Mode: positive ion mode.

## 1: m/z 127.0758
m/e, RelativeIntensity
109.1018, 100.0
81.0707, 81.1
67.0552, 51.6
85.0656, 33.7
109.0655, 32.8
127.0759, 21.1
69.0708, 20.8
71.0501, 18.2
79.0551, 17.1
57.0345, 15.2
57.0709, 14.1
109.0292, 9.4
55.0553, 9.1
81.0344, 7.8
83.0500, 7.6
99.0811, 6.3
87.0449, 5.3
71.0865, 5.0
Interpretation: Likely formula C7H10O2 ([M+H]+, ion C7H11O2+). Eluted at 897 s.
Fragment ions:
- 127.0759 precursor
- 109.0655 C7H9O+
- 99.0811 C6H11O+
- 87.0449 C4H7O2+
- 85.0656 C5H9O+
- 83.0500 C5H7O+
- 81.0707 C6H9+
- 81.0344 C5H5O+
- 79.0551 C6H7+
- 71.0865 C5H11+
- 71.0501 C4H7O+
- 69.0708 C5H9+
- 67.0552 C5H7+
- 57.0709 C4H9+
- 57.0345 C3H5O+
- 55.0553 C4H7+

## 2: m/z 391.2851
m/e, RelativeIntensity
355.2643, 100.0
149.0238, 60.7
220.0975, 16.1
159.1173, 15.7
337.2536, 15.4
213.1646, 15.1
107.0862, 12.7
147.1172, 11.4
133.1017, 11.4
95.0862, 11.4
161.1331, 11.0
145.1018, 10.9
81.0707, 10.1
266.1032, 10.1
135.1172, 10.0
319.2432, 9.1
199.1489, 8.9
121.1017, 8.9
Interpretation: Likely 12-Ketolithocholic acid, CC(CCC(=O)O)C1CCC2C3CCC4CC(O)CCC4(C)C3CC(=O)C12C or a close isomer (C24H38O4, [M+H]+). Likely class: Steroids and steroid derivatives. Eluted at 902 s.
Chance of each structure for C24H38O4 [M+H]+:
- 12-Ketolithocholic acid, CC(CCC(=O)O)C1CCC2C3CCC4CC(O)CCC4(C)C3CC(=O)C12C 0.28
- 3beta-Hydroxy-11-oxo-5beta-cholan-24-oic Acid, CC(CCC(=O)O)C1CCC2C3CCC4CC(O)CCC4(C)C3C(=O)CC12C 0.12
- 3alpha,7beta-Dihydroxy-5beta-chol-22-en-24-oic Acid, CC(C=CC(=O)O)C1CCC2C3C(O)CC4CC(O)CCC4(C)C3CCC12C 0.06
- 7beta-Hydroxy-12-oxo-5beta-cholan-24-oic Acid, CC(CCC(=O)O)C1CCC2C3C(O)CC4CCCCC4(C)C3CC(=O)C12C 0.05
- none of these 0.49
Fragment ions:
- 355.2643 C24H35O2+
- 337.2536 C24H33O+
- 319.2432 C24H31+
- 213.1646 C16H21+
- 199.1489 C15H19+
- 161.1331 C12H17+
- 159.1173 C12H15+
- 149.0238 C8H5O3+
- 147.1172 C11H15+
- 145.1018 C11H13+
- 135.1172 C10H15+
- 133.1017 C10H13+
- 121.1017 C9H13+
- 107.0862 C8H11+
- 95.0862 C7H11+
- 81.0707 C6H9+

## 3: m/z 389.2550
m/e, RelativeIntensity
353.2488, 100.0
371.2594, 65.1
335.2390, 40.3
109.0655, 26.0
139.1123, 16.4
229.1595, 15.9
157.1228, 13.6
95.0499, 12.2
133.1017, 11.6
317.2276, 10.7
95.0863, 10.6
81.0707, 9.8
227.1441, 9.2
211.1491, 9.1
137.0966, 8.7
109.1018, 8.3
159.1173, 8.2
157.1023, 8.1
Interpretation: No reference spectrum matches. No formula scored well. Small ions: 159.1173 C12H15+, 157.1023 C12H13+, 133.1017 C10H13+, 109.1018 C8H13+, 109.0655 C7H9O+, 95.0863 C7H11+, 95.0499 C6H7O+, 81.0707 C6H9+. Eluted at 895 s.

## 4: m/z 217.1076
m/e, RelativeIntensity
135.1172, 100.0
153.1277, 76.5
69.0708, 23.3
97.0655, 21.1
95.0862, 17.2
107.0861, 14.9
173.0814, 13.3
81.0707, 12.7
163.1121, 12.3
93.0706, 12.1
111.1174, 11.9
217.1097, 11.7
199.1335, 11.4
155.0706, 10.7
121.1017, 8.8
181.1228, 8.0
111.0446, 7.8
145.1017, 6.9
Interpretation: Ion formula probably C10H17O5+. Eluted at 883 s.

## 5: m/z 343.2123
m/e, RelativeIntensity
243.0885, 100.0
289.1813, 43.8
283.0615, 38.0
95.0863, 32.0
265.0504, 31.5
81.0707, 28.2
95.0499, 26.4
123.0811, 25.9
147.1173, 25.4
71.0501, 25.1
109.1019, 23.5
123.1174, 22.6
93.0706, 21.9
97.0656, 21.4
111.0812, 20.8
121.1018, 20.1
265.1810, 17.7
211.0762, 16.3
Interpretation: Ion formula probably C18H31O6+. Eluted at 884 s.
Fragment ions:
- 289.1813 C18H25O3+
- 265.1810 C16H25O3+
- 243.0885 C11H15O6+
- 147.1173 C11H15+
- 123.1174 C9H15+
- 123.0811 C8H11O+
- 121.1018 C9H13+
- 111.0812 C7H11O+
- 109.1019 C8H13+
- 97.0656 C6H9O+
- 95.0863 C7H11+
- 95.0499 C6H7O+
- 93.0706 C7H9+
- 81.0707 C6H9+
- 71.0501 C4H7O+

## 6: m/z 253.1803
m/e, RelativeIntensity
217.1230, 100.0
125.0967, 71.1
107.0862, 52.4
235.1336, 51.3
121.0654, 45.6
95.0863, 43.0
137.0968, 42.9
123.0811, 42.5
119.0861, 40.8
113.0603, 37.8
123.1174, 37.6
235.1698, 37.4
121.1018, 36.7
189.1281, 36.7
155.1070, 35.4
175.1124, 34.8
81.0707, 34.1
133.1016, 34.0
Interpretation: Likely formula C15H24O3 ([M+H]+, ion C15H25O3+). Eluted at 900 s.
Fragment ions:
- 235.1698 C15H23O2+
- 189.1281 C13H17O+
- 175.1124 C12H15O+
- 155.1070 C9H15O2+
- 137.0968 C9H13O+
- 133.1016 C10H13+
- 125.0967 C8H13O+
- 123.1174 C9H15+
- 123.0811 C8H11O+
- 121.1018 C9H13+
- 121.0654 C8H9O+
- 119.0861 C9H11+
- 113.0603 C6H9O2+
- 107.0862 C8H11+
- 95.0863 C7H11+
- 81.0707 C6H9+

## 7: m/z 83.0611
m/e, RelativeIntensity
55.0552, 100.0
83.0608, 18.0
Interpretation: Likely formula C4H6N2 ([M+H]+, ion C4H7N2+). Eluted at 903 s.

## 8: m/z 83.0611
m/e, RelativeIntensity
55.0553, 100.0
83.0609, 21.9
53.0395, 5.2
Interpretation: Likely formula C4H6N2 ([M+H]+, ion C4H7N2+). Eluted at 886 s.

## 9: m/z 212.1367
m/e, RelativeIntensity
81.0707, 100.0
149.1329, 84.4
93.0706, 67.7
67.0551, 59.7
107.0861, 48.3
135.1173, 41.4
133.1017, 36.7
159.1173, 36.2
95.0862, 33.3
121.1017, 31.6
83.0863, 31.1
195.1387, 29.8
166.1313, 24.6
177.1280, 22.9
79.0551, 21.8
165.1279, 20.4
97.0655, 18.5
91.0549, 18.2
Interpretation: Ion formula probably C12H19O3+. The selected precursor is its M+1 isotope peak. Eluted at 900 s.

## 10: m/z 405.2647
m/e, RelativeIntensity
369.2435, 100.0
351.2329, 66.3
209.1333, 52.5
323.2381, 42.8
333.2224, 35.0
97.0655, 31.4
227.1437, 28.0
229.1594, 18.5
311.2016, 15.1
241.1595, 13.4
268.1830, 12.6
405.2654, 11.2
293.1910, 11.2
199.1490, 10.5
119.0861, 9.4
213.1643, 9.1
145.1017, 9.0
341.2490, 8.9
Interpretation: Tentatively 7alpha,12alpha-dihydroxy-3-oxochol-4-en-24-oate, CC(CCC(=O)O)C1CCC2C3C(O)CC4=CC(=O)CCC4(C)C3CC(O)C12C or a related isomer (C24H36O5, [M+H]+). Likely class: Steroids and steroid derivatives. Eluted at 906 s.
Chance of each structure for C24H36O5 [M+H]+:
- 7alpha,12alpha-dihydroxy-3-oxochol-4-en-24-oate, CC(CCC(=O)O)C1CCC2C3C(O)CC4=CC(=O)CCC4(C)C3CC(O)C12C 0.19
- 3alpha,12alpha-Dihydroxy-6-oxo-5beta-chol-7-en-24-oic Acid, CC(CCC(=O)O)C1CCC2C3=CC(=O)C4CC(O)CCC4(C)C3CC(O)C21C 0.12
- none of these 0.69
Fragment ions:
- 405.2654 precursor
- 369.2435 C24H33O3+
- 351.2329 C24H31O2+
- 341.2490 C23H33O2+
- 333.2224 C24H29O+
- 323.2381 C23H31O+
- 311.2016 C21H27O2+
- 293.1910 C21H25O+
- 268.1830 C19H24O+•
- 241.1595 C17H21O+
- 229.1594 C16H21O+
- 227.1437 C16H19O+
- 213.1643 C16H21+
- 209.1333 C16H17+
- 199.1490 C15H19+
- 145.1017 C11H13+
- 119.0861 C9H11+
- 97.0655 C6H9O+

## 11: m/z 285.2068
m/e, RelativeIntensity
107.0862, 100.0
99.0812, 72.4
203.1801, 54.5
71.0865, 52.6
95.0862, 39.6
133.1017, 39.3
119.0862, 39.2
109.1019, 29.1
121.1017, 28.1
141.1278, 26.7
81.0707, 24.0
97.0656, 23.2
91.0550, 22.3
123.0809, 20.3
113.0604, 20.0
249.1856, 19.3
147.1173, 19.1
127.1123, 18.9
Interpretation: Likely formula C16H28O4 ([M+H]+, ion C16H29O4+). Eluted at 893 s.
Fragment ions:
- 249.1856 C16H25O2+
- 203.1801 C15H23+
- 147.1173 C11H15+
- 141.1278 C9H17O+
- 133.1017 C10H13+
- 127.1123 C8H15O+
- 123.0809 C8H11O+
- 121.1017 C9H13+
- 119.0862 C9H11+
- 113.0604 C6H9O2+
- 109.1019 C8H13+
- 107.0862 C8H11+
- 99.0812 C6H11O+
- 97.0656 C6H9O+
- 95.0862 C7H11+
- 91.0550 C7H7+
- 81.0707 C6H9+
- 71.0865 C5H11+

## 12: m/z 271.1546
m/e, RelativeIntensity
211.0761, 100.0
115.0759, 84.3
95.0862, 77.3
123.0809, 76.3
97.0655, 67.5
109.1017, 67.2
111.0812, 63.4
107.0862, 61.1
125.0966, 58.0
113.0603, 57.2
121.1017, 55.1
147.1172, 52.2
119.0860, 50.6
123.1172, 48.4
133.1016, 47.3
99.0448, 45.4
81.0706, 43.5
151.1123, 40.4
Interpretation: Likely formula C14H22O5 ([M+H]+, ion C14H23O5+). Eluted at 893 s.
Fragment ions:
- 151.1123 C10H15O+
- 147.1172 C11H15+
- 133.1016 C10H13+
- 125.0966 C8H13O+
- 123.1172 C9H15+
- 123.0809 C8H11O+
- 121.1017 C9H13+
- 119.0860 C9H11+
- 115.0759 C6H11O2+
- 113.0603 C6H9O2+
- 111.0812 C7H11O+
- 109.1017 C8H13+
- 107.0862 C8H11+
- 99.0448 C5H7O2+
- 97.0655 C6H9O+
- 95.0862 C7H11+
- 81.0706 C6H9+

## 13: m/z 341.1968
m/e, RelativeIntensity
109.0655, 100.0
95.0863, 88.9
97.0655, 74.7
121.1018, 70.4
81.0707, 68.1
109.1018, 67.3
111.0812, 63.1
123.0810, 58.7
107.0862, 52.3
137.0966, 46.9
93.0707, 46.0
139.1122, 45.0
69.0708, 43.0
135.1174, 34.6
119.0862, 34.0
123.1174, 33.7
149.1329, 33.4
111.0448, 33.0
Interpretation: Ion formula probably C18H29O6+. Eluted at 906 s.
Fragment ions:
- 149.1329 C11H17+
- 139.1122 C9H15O+
- 137.0966 C9H13O+
- 135.1174 C10H15+
- 123.1174 C9H15+
- 123.0810 C8H11O+
- 121.1018 C9H13+
- 119.0862 C9H11+
- 111.0812 C7H11O+
- 111.0448 C6H7O2+
- 109.1018 C8H13+
- 109.0655 C7H9O+
- 107.0862 C8H11+
- 97.0655 C6H9O+
- 95.0863 C7H11+
- 93.0707 C7H9+
- 81.0707 C6H9+
- 69.0708 C5H9+

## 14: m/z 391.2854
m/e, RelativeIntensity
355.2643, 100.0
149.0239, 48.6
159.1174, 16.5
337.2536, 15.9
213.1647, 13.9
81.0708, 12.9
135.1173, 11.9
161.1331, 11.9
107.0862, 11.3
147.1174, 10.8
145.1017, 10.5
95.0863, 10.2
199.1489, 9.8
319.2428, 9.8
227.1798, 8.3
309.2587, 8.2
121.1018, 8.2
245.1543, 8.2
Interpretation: Likely 12-Ketolithocholic acid, CC(CCC(=O)O)C1CCC2C3CCC4CC(O)CCC4(C)C3CC(=O)C12C or a close isomer (C24H38O4, [M+H]+). Likely class: Steroids and steroid derivatives. Eluted at 886 s.
Chance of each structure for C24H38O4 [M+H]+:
- 12-Ketolithocholic acid, CC(CCC(=O)O)C1CCC2C3CCC4CC(O)CCC4(C)C3CC(=O)C12C 0.28
- 3beta-Hydroxy-11-oxo-5beta-cholan-24-oic Acid, CC(CCC(=O)O)C1CCC2C3CCC4CC(O)CCC4(C)C3C(=O)CC12C 0.12
- 3alpha,7beta-Dihydroxy-5beta-chol-22-en-24-oic Acid, CC(C=CC(=O)O)C1CCC2C3C(O)CC4CC(O)CCC4(C)C3CCC12C 0.06
- 7beta-Hydroxy-12-oxo-5beta-cholan-24-oic Acid, CC(CCC(=O)O)C1CCC2C3C(O)CC4CCCCC4(C)C3CC(=O)C12C 0.05
- none of these 0.49
Fragment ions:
- 355.2643 C24H35O2+
- 337.2536 C24H33O+
- 319.2428 C24H31+
- 309.2587 C23H33+
- 245.1543 C16H21O2+
- 227.1798 C17H23+
- 213.1647 C16H21+
- 199.1489 C15H19+
- 161.1331 C12H17+
- 159.1174 C12H15+
- 149.0239 C8H5O3+
- 147.1174 C11H15+
- 145.1017 C11H13+
- 135.1173 C10H15+
- 121.1018 C9H13+
- 107.0862 C8H11+
- 95.0863 C7H11+
- 81.0708 C6H9+

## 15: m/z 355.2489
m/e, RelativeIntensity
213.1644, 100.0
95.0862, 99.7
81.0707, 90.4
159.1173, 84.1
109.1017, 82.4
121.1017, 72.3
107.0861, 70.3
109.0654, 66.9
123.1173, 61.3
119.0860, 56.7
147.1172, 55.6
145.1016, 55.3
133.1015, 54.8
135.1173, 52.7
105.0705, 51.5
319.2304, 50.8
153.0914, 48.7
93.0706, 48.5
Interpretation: Ion formula C20H35O5+; adduct and structure open. A better scan would help confirm this. Eluted at 906 s.
Fragment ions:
- 159.1173 C12H15+
- 153.0914 C9H13O2+
- 147.1172 C11H15+
- 145.1016 C11H13+
- 135.1173 C10H15+
- 133.1015 C10H13+
- 123.1173 C9H15+
- 121.1017 C9H13+
- 119.0860 C9H11+
- 109.1017 C8H13+
- 109.0654 C7H9O+
- 107.0861 C8H11+
- 105.0705 C8H9+
- 95.0862 C7H11+
- 93.0706 C7H9+
- 81.0707 C6H9+

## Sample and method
Species: Mus musculus
Instrument: Q-Exactive
Study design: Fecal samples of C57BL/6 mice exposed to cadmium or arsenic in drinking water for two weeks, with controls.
Method: nanoLC Q-Exactive positive DDA
Material: feces
Strain: C57BL/6
Time: 2 weeks exposure
Medium: drinking water
Project: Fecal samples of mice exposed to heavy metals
